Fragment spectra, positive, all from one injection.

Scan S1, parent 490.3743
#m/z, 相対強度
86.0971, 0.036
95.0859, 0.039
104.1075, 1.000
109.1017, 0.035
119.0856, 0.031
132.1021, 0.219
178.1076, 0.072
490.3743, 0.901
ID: [M+H]+ of C26H51NO7; probably LDGCC 16:0, CCCCCCCCCCCCCCCC(=O)OCC(O)COC(OCC[N+](C)(C)C)C(=O)[O-] or a near isomer. Confidence 0.79. Eluted at 10.2 min.
Peaks:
- m/z 490.3743 C26H52NO7+ precursor
- m/z 178.1076 C7H16NO4+
- m/z 132.1021 C6H14NO2+
- m/z 104.1075 C5H14NO+
Ranked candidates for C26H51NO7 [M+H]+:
- LDGCC 16:0, CCCCCCCCCCCCCCCC(=O)OCC(O)COC(OCC[N+](C)(C)C)C(=O)[O-]: 0.79
- not listed: 0.21

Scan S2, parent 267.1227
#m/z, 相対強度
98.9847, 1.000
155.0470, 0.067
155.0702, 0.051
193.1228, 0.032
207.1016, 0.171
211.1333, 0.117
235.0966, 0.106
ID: Ion C14H19O5+, likely [M+H]+ of C14H18O5; structure open. Much of the strong signal is not assigned to this ion. Eluted at 10.2 min.

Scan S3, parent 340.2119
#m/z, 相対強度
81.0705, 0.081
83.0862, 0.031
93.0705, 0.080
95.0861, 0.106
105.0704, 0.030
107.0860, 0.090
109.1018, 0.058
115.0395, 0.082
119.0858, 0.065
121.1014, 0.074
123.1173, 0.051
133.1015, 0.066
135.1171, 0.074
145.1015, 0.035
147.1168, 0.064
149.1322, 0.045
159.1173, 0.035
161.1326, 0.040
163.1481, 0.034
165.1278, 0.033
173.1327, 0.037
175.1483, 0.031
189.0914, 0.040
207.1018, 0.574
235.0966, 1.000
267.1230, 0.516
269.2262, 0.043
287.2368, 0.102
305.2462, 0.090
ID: Best ion formula, uncertain: C18H30NO5+. This scan alone may not settle the call. Confidence 0.70. Eluted at 10.2 min.
Peaks:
- m/z 267.1230 C14H19O5+ loss of C4H11N
- m/z 207.1018 C12H15O3+
- m/z 149.1322 C11H17+
- m/z 147.1168 C11H15+
- m/z 135.1171 C10H15+
- m/z 123.1173 C9H15+
- m/z 121.1014 C9H13+
- m/z 119.0858 C9H11+
- m/z 115.0395 C5H7O3+
- m/z 109.1018 C8H13+
- m/z 107.0860 C8H11+
- m/z 95.0861 C7H11+
- m/z 93.0705 C7H9+
- m/z 81.0705 C6H9+

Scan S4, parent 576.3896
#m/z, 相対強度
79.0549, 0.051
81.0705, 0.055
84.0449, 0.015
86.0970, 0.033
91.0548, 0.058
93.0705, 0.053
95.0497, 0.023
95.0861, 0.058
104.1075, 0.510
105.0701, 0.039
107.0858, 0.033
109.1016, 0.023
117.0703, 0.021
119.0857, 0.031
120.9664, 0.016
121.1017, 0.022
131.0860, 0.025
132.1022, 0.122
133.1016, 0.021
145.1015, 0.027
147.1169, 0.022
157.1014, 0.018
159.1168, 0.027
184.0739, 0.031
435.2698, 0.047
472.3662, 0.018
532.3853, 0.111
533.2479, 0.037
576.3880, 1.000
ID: Tentative formulas, best first: C33H54NO7+ (84% of fragment height). If C33H54NO7+: fragments: 159.1168 C12H15+, 147.1169 C11H15+, 132.1022 C6H14NO2+, 131.0860 C10H11+, 121.1017 C9H13+, 119.0857 C9H11+, 117.0703 C9H9+, 109.1016 C8H13+, 107.0858 C8H11+, 105.0701 C8H9+, 104.1075 C5H14NO+, 95.0861 C7H11+, 95.0497 C6H7O+, 93.0705 C7H9+, 91.0548 C7H7+, 86.0970 C5H12N+, 81.0705 C6H9+, 79.0549 C6H7+. Eluted at 10.3 min.

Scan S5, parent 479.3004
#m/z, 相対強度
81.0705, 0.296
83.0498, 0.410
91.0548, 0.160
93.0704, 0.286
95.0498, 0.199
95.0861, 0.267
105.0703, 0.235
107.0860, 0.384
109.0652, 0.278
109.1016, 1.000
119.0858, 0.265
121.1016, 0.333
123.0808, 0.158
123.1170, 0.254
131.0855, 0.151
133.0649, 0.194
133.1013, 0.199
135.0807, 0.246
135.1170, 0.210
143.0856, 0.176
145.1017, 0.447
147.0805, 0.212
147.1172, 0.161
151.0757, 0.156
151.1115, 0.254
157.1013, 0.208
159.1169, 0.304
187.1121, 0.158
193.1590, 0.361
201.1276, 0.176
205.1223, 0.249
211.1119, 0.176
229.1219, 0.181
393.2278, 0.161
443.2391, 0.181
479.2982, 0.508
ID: Tentative formulas, best first: C27H43O7+ (95% of fragment height). If C27H43O7+: main product ions: 393.2278 C22H33O6+, 211.1119 C15H15O+, 205.1223 C13H17O2+, 201.1276 C14H17O+, 193.1590 C13H21O+, 187.1121 C13H15O+, 159.1169 C12H15+, 157.1013 C12H13+, 151.1115 C10H15O+, 151.0757 C9H11O2+, 147.1172 C11H15+, 147.0805 C10H11O+, 143.0856 C11H11+, 135.1170 C10H15+, 135.0807 C9H11O+, 133.0649 C9H9O+, 131.0855 C10H11+, 123.1170 C9H15+, 123.0808 C8H11O+, 121.1016 C9H13+, 119.0858 C9H11+, 109.1016 C8H13+, 109.0652 C7H9O+, 107.0860 C8H11+, 105.0703 C8H9+, 95.0861 C7H11+, 95.0498 C6H7O+, 93.0704 C7H9+, 91.0548 C7H7+, 83.0498 C5H7O+, 81.0705 C6H9+. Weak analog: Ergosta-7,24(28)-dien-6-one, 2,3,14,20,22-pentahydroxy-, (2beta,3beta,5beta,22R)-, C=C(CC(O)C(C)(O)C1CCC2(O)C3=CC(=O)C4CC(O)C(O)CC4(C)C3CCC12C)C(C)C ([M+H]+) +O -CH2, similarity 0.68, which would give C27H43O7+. Eluted at 10.3 min.

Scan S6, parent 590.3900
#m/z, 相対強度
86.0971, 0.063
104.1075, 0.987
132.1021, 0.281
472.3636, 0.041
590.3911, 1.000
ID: Tentative formulas, best first: C30H56NO10+ (82% of fragment height). If C30H56NO10+: assigned ions: 472.3636 C26H50NO6+, 132.1021 C6H14NO2+, 104.1075 C5H14NO+, 86.0971 C5H12N+. Eluted at 10.3 min.

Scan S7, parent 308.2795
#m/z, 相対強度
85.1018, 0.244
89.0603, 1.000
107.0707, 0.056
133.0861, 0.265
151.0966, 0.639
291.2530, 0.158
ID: Tentatively 2-[2-(2-decoxyethoxy)ethoxy]ethanol, CCCCCCCCCCOCCOCCOCCO or a related isomer (C16H34O4, [M+NH4]+). Likely class: Organooxygen compounds. Confidence 0.56. Eluted at 10.3 min.
Peaks:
- m/z 291.2530 C16H35O4+ loss of NH3
- m/z 151.0966 C6H15O4+
- m/z 107.0707 C4H11O3+
- m/z 85.1018 C6H13+
Ranked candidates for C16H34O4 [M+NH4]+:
- 2-[2-(2-decoxyethoxy)ethoxy]ethanol, CCCCCCCCCCOCCOCCOCCO: 0.56
- 2-[2-[2-(8-methylnonoxy)ethoxy]ethoxy]ethanol, CC(C)CCCCCCCOCCOCCOCCO: 0.11
- not listed: 0.33

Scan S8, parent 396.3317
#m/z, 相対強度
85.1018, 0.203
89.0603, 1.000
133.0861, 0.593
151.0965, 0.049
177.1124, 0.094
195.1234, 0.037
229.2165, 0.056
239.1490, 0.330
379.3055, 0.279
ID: Tentatively 2-[2-[2-[2-(2-decoxyethoxy)ethoxy]ethoxy]ethoxy]ethanol, CCCCCCCCCCOCCOCCOCCOCCOCCO or a related isomer (C20H42O6, [M+NH4]+). Likely class: Organooxygen compounds. Confidence 0.51. Eluted at 10.3 min.
Peaks:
- m/z 379.3055 C20H43O6+ loss of NH3
- m/z 239.1490 C10H23O6+
- m/z 177.1124 C8H17O4+
- m/z 151.0965 C6H15O4+
- m/z 89.0603 C4H9O2+
- m/z 85.1018 C6H13+
Ranked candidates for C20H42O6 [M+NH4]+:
- 2-[2-[2-[2-(2-decoxyethoxy)ethoxy]ethoxy]ethoxy]ethanol, CCCCCCCCCCOCCOCCOCCOCCOCCO: 0.51
- CCCCC(C)CCCCOCCOCCOCCOCCOCCO: 0.06
- CCCCCCC(C)CCOCCOCCOCCOCCOCCO: 0.05
- CC(C)CCCCCCCOCCOCCOCCOCCOCCO: 0.04
- CCCCCC(C)CCCOCCOCCOCCOCCOCCO: 0.04
- not listed: 0.30

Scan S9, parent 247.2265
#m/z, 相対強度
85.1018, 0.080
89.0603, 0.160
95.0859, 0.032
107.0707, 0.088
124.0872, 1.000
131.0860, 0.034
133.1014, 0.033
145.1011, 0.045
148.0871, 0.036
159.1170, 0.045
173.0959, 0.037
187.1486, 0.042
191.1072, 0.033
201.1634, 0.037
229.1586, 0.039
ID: Ion C14H31O3+, likely [M+H]+ of C14H30O3; structure open. Eluted at 10.4 min.

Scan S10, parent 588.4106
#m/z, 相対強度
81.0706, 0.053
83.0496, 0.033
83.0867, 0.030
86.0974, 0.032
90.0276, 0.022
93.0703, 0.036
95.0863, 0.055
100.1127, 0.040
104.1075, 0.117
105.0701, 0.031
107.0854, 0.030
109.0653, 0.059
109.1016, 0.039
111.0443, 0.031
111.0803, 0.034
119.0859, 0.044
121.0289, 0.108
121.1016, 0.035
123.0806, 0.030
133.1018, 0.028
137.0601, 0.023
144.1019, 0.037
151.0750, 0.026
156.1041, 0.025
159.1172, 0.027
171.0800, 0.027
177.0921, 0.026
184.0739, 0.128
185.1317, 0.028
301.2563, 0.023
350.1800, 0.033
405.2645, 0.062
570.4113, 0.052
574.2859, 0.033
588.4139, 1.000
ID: Low-mass fragments fit 159.1172 C12H15+, 123.0806 C8H11O+, 121.1016 C9H13+, 119.0859 C9H11+, 111.0443 C6H7O2+, 109.1016 C8H13+, 109.0653 C7H9O+, 107.0854 C8H11+, 105.0701 C8H9+, 104.1075 C5H14NO+, 100.1127 C6H14N+, 95.0863 C7H11+, 93.0703 C7H9+, 86.0974 C5H12N+, 83.0496 C5H7O+, 81.0706 C6H9+. Often a marker: 104.1075 (choline); isomers are possible. Eluted at 10.4 min.

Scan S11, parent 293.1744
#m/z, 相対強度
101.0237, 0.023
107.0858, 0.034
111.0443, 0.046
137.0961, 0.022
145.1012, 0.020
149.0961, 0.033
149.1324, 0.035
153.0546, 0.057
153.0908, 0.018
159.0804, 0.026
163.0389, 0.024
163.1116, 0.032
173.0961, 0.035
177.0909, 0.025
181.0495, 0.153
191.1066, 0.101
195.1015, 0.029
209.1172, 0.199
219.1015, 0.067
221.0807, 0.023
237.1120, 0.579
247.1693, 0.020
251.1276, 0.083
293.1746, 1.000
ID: Ion C17H25O4+, likely [M+H]+ of C17H24O4; structure open. Confidence 0.81. Eluted at 10.4 min.
Peaks:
- m/z 293.1746 C17H25O4+ precursor
- m/z 237.1120 C13H17O4+ loss of C4H8
- m/z 221.0807 C12H13O4+ loss of C5H12
- m/z 219.1015 C13H15O3+ loss of C4H10O
- m/z 209.1172 C12H17O3+ loss of C5H8O
- m/z 195.1015 C11H15O3+ loss of C6H10O
- m/z 191.1066 C12H15O2+
- m/z 181.0495 C9H9O4+
- m/z 177.0909 C11H13O2+
- m/z 173.0961 C12H13O+
- m/z 163.1116 C11H15O+
- m/z 163.0389 C9H7O3+
- m/z 159.0804 C11H11O+
- m/z 153.0546 C8H9O3+
- m/z 149.1324 C11H17+
- m/z 149.0961 C10H13O+
- m/z 111.0443 C6H7O2+
- m/z 107.0858 C8H11+
- m/z 101.0237 C4H5O3+

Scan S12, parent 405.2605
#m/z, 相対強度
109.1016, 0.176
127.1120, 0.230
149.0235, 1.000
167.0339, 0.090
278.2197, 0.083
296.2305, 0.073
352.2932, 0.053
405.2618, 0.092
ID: Best ion formula, uncertain: C22H38NaO5+. Another ion of the same compound would help confirm this. Confidence 0.59. Eluted at 10.4 min.
Peaks:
- m/z 405.2618 C22H38NaO5+ precursor
- m/z 167.0339 C8H7O4+
- m/z 149.0235 C8H5O3+
- m/z 127.1120 C8H15O+
- m/z 109.1016 C8H13+

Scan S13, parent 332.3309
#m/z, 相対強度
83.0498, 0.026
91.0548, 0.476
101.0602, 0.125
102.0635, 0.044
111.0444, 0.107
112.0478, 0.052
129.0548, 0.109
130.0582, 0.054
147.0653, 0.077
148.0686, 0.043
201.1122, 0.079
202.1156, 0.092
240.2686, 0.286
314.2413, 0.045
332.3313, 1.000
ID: Composition C23H42N+; not identified further. This scan alone may not settle the call. Confidence 0.98. Eluted at 10.4 min.
Peaks:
- m/z 332.3313 C23H42N+ precursor
- m/z 240.2686 C16H34N+ loss of C7H8
- m/z 91.0548 C7H7+

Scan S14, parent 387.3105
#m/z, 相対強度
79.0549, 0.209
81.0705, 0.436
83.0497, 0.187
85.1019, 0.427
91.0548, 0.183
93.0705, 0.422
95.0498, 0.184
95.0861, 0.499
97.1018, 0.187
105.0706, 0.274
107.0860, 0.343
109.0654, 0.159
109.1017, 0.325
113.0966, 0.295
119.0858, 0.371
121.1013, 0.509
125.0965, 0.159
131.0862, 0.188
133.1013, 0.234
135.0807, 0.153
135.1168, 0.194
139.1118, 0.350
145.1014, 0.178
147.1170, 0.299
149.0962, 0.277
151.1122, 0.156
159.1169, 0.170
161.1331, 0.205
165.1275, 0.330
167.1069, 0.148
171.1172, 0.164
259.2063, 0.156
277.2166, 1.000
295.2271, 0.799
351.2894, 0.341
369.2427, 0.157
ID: Losses from the precursor: 2 H2O to 351.2894. Tentative formulas, best first: C22H43O5+ (85% of fragment height). The first would be C22H42O5 as [M+H]+. If C22H43O5+: peaks explained: 351.2894 C22H39O3+, 171.1172 C13H15+, 167.1069 C10H15O2+, 165.1275 C11H17O+, 161.1331 C12H17+, 159.1169 C12H15+, 151.1122 C10H15O+, 149.0962 C10H13O+, 147.1170 C11H15+, 139.1118 C9H15O+, 135.1168 C10H15+, 135.0807 C9H11O+, 131.0862 C10H11+, 125.0965 C8H13O+, 121.1013 C9H13+, 119.0858 C9H11+, 113.0966 C7H13O+, 109.1017 C8H13+, 109.0654 C7H9O+, 107.0860 C8H11+, 105.0706 C8H9+, 97.1018 C7H13+, 95.0861 C7H11+, 95.0498 C6H7O+, 93.0705 C7H9+, 91.0548 C7H7+, 85.1019 C6H13+, 83.0497 C5H7O+, 81.0705 C6H9+, 79.0549 C6H7+. Eluted at 10.4 min.

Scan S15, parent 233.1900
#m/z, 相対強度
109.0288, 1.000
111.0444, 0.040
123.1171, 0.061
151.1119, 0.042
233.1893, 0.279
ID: Composition C16H25O+; not identified further. Eluted at 10.5 min.

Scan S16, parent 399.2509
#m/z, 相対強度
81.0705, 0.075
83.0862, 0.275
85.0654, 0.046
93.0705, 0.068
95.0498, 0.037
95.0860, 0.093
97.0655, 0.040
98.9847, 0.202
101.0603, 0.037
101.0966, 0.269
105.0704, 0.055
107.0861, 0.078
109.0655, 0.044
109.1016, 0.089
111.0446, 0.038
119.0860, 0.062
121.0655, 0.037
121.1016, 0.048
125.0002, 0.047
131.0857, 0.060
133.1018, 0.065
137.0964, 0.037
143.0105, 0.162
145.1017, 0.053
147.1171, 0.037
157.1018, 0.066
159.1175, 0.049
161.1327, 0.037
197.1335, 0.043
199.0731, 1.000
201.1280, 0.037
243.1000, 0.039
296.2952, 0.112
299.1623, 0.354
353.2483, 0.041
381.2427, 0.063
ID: [M+H]+ of C18H39O7P, probably Tri(butoxyethyl)phosphate, CCCCOCCOP(=O)(OCCOCCCC)OCCOCCCC. Confidence 0.87. Eluted at 10.5 min.
Peaks:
- m/z 381.2427 C18H38O6P+ loss of H2O
- m/z 299.1623 C12H28O6P+ (*OP(=O)(OCCOCCCC)OCCOCCCC)
- m/z 199.0731 C6H16O5P+
- m/z 197.1335 C15H17+
- m/z 159.1175 C12H15+
- m/z 157.1018 C12H13+
- m/z 143.0105 C2H8O5P+
- m/z 131.0857 C10H11+
- m/z 125.0002 C2H6O4P+
- m/z 121.1016 C9H13+
- m/z 119.0860 C9H11+
- m/z 109.1016 C8H13+
- m/z 109.0655 C7H9O+
- m/z 107.0861 C8H11+
- m/z 105.0704 C8H9+
- m/z 101.0966 C6H13O+ (*CCOCCCC)
- m/z 98.9847 H4O4P+
- m/z 95.0860 C7H11+
- m/z 93.0705 C7H9+
- m/z 85.0654 C5H9O+
- m/z 83.0862 C6H11+
- m/z 81.0705 C6H9+
Ranked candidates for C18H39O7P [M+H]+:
- Tri(butoxyethyl)phosphate, CCCCOCCOP(=O)(OCCOCCCC)OCCOCCCC: 0.87
- not listed: 0.13

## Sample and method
Source given for the study: environmental samples
Instrument: Q Exactive
Preparation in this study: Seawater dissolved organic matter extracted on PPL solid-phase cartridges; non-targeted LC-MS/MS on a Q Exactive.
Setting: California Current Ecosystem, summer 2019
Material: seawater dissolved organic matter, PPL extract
Extract: PPL solid-phase extraction
Data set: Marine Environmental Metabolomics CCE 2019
